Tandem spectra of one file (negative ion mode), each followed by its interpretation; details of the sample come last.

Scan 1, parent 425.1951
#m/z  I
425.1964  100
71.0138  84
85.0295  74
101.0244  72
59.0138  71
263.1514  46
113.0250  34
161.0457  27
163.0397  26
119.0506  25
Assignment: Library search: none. No formula scored well. Low-mass fragments fit 161.0457 C6H9O5-, 113.0250 C5H5O3-, 101.0244 C4H5O3-, 85.0295 C4H5O2-, 71.0138 C3H3O2-, 59.0138 C2H3O2-. Commonly read as 161.0457 (hexose fragment), 113.0250 (hexuronic acid or hexose fragment), though other structures fit. Collision energy 27.5.

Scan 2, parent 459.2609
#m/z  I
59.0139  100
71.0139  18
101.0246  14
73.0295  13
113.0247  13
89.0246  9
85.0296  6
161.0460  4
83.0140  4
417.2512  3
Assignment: C23H39O9-; most likely C23H40O9 as [M-H]-. No structure assigned. Collision energy 27.5.
Peaks: 161.0460 = C6H9O5- | 113.0247 = C5H5O3- | 101.0246 = C4H5O3- | 89.0246 = C3H5O3- | 85.0296 = C4H5O2- | 83.0140 = C4H3O2- | 73.0295 = C3H5O2- | 71.0139 = C3H3O2- | 59.0139 = C2H3O2-

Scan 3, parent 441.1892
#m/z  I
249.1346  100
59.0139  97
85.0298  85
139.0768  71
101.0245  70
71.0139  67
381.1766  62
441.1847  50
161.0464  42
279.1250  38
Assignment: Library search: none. No formula scored well. Low-mass fragments fit 139.0768 C8H11O2-, 101.0245 C4H5O3-, 85.0298 C4H5O2-, 71.0139 C3H3O2-, 59.0139 C2H3O2-. Collision energy 27.5.

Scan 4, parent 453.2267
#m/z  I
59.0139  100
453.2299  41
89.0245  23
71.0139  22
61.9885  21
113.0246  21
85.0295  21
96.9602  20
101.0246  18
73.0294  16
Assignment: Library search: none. No formula scored well. Low-mass fragments fit 113.0246 C5H5O3-, 101.0246 C4H5O3-, 89.0245 C3H5O3-, 85.0295 C4H5O2-, 73.0294 C3H5O2-, 71.0139 C3H3O2-, 59.0139 C2H3O2-. Commonly read as 113.0246 (hexuronic acid or hexose fragment), 89.0245 (lactate), though other structures fit. Collision energy 27.5.

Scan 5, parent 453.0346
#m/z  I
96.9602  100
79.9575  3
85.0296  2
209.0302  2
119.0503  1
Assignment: Reads as inorganic or metal-containing ion. Collision energy 27.5.

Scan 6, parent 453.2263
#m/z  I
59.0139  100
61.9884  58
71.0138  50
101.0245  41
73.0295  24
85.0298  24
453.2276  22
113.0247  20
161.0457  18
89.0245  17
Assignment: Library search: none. No formula scored well. Low-mass fragments fit 161.0457 C6H9O5-, 113.0247 C5H5O3-, 101.0245 C4H5O3-, 89.0245 C3H5O3-, 85.0298 C4H5O2-, 73.0295 C3H5O2-, 71.0138 C3H3O2-, 59.0139 C2H3O2-. Commonly read as 161.0457 (hexose fragment), 113.0247 (hexuronic acid or hexose fragment), 89.0245 (lactate), though other structures fit. Collision energy 27.5.

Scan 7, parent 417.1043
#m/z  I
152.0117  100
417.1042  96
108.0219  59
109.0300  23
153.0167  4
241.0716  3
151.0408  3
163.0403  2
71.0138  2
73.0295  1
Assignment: Tentatively O=C(O)c1cc(OC2OCC(O)C(O)C2OC2OCC(O)(CO)C2O)ccc1O or a related isomer (C17H22O12, [M-H]-). Class: Organooxygen compounds. Collision energy 27.5.
Peaks: 417.1042 = precursor | 152.0117 = C7H4O4-• | 109.0300 = C6H5O2- | 108.0219 = C6H4O2-•
Chance of each structure for C17H22O12 [M-H]-: O=C(O)c1cc(OC2OCC(O)C(O)C2OC2OCC(O)(CO)C2O)ccc1O, p=30% | something else, p=70%

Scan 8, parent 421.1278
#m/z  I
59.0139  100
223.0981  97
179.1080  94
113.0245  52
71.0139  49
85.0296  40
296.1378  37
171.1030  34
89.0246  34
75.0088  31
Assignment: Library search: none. Formula candidates: C16H25N2O9S- (96% of fragment height). Low-mass fragments fit 171.1030 C9H15O3-, 113.0245 C5H5O3-, 89.0246 C3H5O3-, 85.0296 C4H5O2-, 75.0088 C2H3O3-, 71.0139 C3H3O2-, 59.0139 C2H3O2-. Commonly read as 113.0245 (hexuronic acid or hexose fragment), 89.0246 (lactate), though other structures fit. Collision energy 27.5.

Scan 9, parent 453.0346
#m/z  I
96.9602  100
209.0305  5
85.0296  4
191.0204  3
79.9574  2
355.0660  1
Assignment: Reads as inorganic or metal-containing ion. Collision energy 27.5.

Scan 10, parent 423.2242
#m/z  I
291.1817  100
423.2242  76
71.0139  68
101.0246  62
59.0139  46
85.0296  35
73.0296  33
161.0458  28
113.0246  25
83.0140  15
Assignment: Tentatively CCCCCCCCOC1OC(COC2OCC(O)C(O)C2O)C(O)C(O)C1O or a related isomer (C19H36O10, [M-H]-). Class: Fatty Acyls. Collision energy 27.5.
Peaks: 423.2242 = precursor | 291.1817 = C14H27O6- (C5H8O4 lost) | 161.0458 = C6H9O5- | 113.0246 = C5H5O3- | 101.0246 = C4H5O3- | 85.0296 = C4H5O2- | 83.0140 = C4H3O2- | 73.0296 = C3H5O2- | 71.0139 = C3H3O2- | 59.0139 = C2H3O2-

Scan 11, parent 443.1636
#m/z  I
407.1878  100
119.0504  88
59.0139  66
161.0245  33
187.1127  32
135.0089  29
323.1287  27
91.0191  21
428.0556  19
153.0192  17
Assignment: Tentative composition C25H28ClO5-. Collision energy 27.5.
Peaks: 407.1878 = C25H27O5- (HCl lost) | 323.1287 = C20H19O4- (C5H9ClO lost) | 187.1127 = C13H15O- | 161.0245 = C9H5O3- | 153.0192 = C7H5O4- | 119.0504 = C8H7O- | 59.0139 = C2H3O2-

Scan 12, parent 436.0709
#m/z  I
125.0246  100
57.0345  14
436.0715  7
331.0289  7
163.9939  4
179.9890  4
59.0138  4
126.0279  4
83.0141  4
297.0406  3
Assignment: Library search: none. Formula candidates: C19H18NO9S- (88% of fragment height). The first would be C19H19NO9S as [M-H]-. Under C19H18NO9S-: assigned ions: 331.0289 C16H11O6S-, 125.0246 C6H5O3-, 59.0138 C2H3O2-, 57.0345 C3H5O-. Collision energy 27.5.

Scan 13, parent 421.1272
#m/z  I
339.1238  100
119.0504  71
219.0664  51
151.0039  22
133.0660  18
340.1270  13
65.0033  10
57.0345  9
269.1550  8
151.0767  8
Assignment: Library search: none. No formula scored well. Low-mass fragments fit 151.0767 C9H11O2-, 57.0345 C3H5O-. Collision energy 27.5.

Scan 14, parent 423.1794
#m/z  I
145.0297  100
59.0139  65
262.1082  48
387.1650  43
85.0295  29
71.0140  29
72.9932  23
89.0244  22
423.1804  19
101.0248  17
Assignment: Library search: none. No formula scored well. Low-mass fragments fit 101.0248 C4H5O3-, 89.0244 C3H5O3-, 85.0295 C4H5O2-, 72.9932 C2HO3-, 71.0140 C3H3O2-, 59.0139 C2H3O2-. Commonly read as 89.0244 (lactate), though other structures fit. Collision energy 27.5.

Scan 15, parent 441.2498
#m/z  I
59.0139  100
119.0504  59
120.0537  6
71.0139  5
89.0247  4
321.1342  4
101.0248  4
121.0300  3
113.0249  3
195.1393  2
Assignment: C23H37O8-; most likely C23H38O8 as [M-H]-. No structure assigned. Collision energy 27.5.
Peaks: 119.0504 = C8H7O- | 71.0139 = C3H3O2- | 59.0139 = C2H3O2-

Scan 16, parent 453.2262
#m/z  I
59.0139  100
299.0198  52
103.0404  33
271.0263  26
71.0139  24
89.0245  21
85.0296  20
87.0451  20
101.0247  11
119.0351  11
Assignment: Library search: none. No formula scored well. Low-mass fragments fit 119.0351 C4H7O4-, 103.0404 C4H7O3-, 101.0247 C4H5O3-, 89.0245 C3H5O3-, 87.0451 C4H7O2-, 85.0296 C4H5O2-, 71.0139 C3H3O2-, 59.0139 C2H3O2-. Commonly read as 89.0245 (lactate), though other structures fit. Collision energy 27.5.

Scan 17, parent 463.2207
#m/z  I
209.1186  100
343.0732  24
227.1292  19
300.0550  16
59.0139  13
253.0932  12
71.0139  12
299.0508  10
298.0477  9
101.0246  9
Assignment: C21H35O11-; most likely C21H36O11 as [M-H]-. No structure assigned. Collision energy 27.5.
Peaks: 253.0932 = C9H17O8- | 227.1292 = C12H19O4- | 209.1186 = C12H17O3- | 101.0246 = C4H5O3- | 71.0139 = C3H3O2- | 59.0139 = C2H3O2-

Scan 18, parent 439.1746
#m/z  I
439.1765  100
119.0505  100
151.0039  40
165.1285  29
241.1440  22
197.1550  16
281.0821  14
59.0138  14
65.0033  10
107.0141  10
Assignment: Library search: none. No formula scored well. Low-mass fragments fit 165.1285 C11H17O-, 59.0138 C2H3O2-. Collision energy 27.5.

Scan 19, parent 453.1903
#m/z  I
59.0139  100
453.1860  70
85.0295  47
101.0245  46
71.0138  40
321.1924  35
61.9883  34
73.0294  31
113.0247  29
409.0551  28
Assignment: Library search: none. Formula candidates: C19H34O10P- (85% of fragment height). Under C19H34O10P-: peaks explained: 321.1924 C15H29O7-, 113.0247 C5H5O3-, 101.0245 C4H5O3-, 85.0295 C4H5O2-, 73.0294 C3H5O2-, 71.0138 C3H3O2-, 59.0139 C2H3O2-. Collision energy 27.5.

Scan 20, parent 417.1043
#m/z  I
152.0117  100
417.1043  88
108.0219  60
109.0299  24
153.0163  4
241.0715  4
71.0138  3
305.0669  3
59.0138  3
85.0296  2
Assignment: Tentatively O=C(O)c1cc(OC2OCC(O)C(O)C2OC2OCC(O)(CO)C2O)ccc1O or a related isomer (C17H22O12, [M-H]-). Class: Organooxygen compounds. Collision energy 27.5.
Peaks: 417.1043 = precursor | 152.0117 = C7H4O4-• | 109.0299 = C6H5O2- | 108.0219 = C6H4O2-•
Chance of each structure for C17H22O12 [M-H]-: O=C(O)c1cc(OC2OCC(O)C(O)C2OC2OCC(O)(CO)C2O)ccc1O, p=30% | something else, p=70%

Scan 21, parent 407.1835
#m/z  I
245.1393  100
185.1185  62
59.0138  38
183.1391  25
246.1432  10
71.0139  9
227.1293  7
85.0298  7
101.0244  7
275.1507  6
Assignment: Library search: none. Formula candidates: C20H27N2O7- (81% of fragment height). Low-mass fragments fit 101.0244 C4H5O3-, 85.0298 C4H5O2-, 71.0139 C3H3O2-, 59.0138 C2H3O2-. Collision energy 27.5.

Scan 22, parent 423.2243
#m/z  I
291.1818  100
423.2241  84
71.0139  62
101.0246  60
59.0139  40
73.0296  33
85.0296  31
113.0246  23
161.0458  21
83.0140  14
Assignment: Tentatively CCCCCCCCOC1OC(COC2OCC(O)C(O)C2O)C(O)C(O)C1O or a related isomer (C19H36O10, [M-H]-). Class: Fatty Acyls. Collision energy 27.5.
Peaks: 423.2241 = precursor | 291.1818 = C14H27O6- (C5H8O4 lost) | 161.0458 = C6H9O5- | 113.0246 = C5H5O3- | 101.0246 = C4H5O3- | 85.0296 = C4H5O2- | 83.0140 = C4H3O2- | 73.0296 = C3H5O2- | 71.0139 = C3H3O2- | 59.0139 = C2H3O2-

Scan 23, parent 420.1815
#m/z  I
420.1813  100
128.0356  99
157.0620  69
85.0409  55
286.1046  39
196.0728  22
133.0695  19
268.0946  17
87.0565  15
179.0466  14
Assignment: C17H30N3O7S-; most likely C17H31N3O7S as [M-H]-. No structure assigned. Collision energy 27.5.
Peaks: 420.1813 = precursor | 286.1046 = C11H16N3O6- (C6H14OS lost) | 268.0946 = C11H14N3O5- (C6H16O2S lost) | 196.0728 = C8H10N3O3- | 179.0466 = C8H7N2O3- | 157.0620 = C6H9N2O3- | 133.0695 = C6H13OS- | 128.0356 = C5H6NO3- | 87.0565 = C3H7N2O- | 85.0409 = C3H5N2O-

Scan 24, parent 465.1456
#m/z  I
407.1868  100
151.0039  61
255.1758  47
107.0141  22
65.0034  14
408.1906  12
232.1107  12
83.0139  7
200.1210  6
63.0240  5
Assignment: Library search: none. No formula scored well. Low-mass fragments fit 83.0139 C4H3O2-, 63.0240 C5H3-. Collision energy 27.5.

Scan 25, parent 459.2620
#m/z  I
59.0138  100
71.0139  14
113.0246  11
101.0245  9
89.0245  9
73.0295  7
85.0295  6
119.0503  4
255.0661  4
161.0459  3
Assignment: C23H39O9-; most likely C23H40O9 as [M-H]-. No structure assigned. Collision energy 27.5.
Peaks: 113.0246 = C5H5O3- | 101.0245 = C4H5O3- | 89.0245 = C3H5O3- | 85.0295 = C4H5O2- | 73.0295 = C3H5O2- | 71.0139 = C3H3O2- | 59.0138 = C2H3O2-

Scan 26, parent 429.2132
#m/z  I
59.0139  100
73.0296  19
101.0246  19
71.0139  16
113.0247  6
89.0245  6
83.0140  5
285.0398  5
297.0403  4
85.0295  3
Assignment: C21H33O9-; most likely C21H34O9 as [M-H]-. No structure assigned. Collision energy 27.5.
Peaks: 113.0247 = C5H5O3- | 101.0246 = C4H5O3- | 89.0245 = C3H5O3- | 83.0140 = C4H3O2- | 73.0296 = C3H5O2- | 71.0139 = C3H3O2- | 59.0139 = C2H3O2-

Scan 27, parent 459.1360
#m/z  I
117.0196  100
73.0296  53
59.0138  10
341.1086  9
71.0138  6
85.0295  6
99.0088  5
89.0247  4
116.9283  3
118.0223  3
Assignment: Tentative composition C16H27O15-. Collision energy 27.5.
Peaks: 341.1086 = C12H21O11- (C4H6O4 lost) | 117.0196 = C4H5O4- | 99.0088 = C4H3O3- | 89.0247 = C3H5O3- | 85.0295 = C4H5O2- | 73.0296 = C3H5O2- | 71.0138 = C3H3O2- | 59.0138 = C2H3O2-

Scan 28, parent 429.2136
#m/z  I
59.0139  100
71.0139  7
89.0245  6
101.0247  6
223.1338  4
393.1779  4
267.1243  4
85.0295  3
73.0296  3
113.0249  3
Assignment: C21H33O9-; most likely C21H34O9 as [M-H]-. No structure assigned. Collision energy 27.5.
Peaks: 223.1338 = C13H19O3- | 101.0247 = C4H5O3- | 89.0245 = C3H5O3- | 71.0139 = C3H3O2- | 59.0139 = C2H3O2-

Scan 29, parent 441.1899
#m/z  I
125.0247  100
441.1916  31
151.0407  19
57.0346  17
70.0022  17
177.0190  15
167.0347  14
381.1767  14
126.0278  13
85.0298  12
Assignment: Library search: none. No formula scored well. Low-mass fragments fit 125.0247 C6H5O3-, 85.0298 C4H5O2-, 57.0346 C3H5O-. Collision energy 27.5.

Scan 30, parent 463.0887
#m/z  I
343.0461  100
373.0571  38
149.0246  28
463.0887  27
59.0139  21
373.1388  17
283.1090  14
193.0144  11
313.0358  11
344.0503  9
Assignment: Tentatively O=c1cc(-c2cc(O)c(O)c(O)c2)oc2cc(O)c(C3OC(CO)C(O)C(O)C3O)c(O)c12 or a related isomer (C21H20O12, [M-H]-). Class: Flavonoids. Collision energy 27.5.
Peaks: 463.0887 = precursor | 373.0571 = C18H13O9- (C3H6O3 lost) | 343.0461 = C17H11O8- (C4H8O4 lost) | 313.0358 = C16H9O7- (C5H10O5 lost) | 193.0144 = C9H5O5- | 149.0246 = C8H5O3- | 59.0139 = C2H3O2-

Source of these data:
Source given for the study: Rhynchosia volubilis
Acquired on: Q Exactive
Data set: Reference metabolome of Rhynchosia volubilis, several tissues, redundant spectra removed
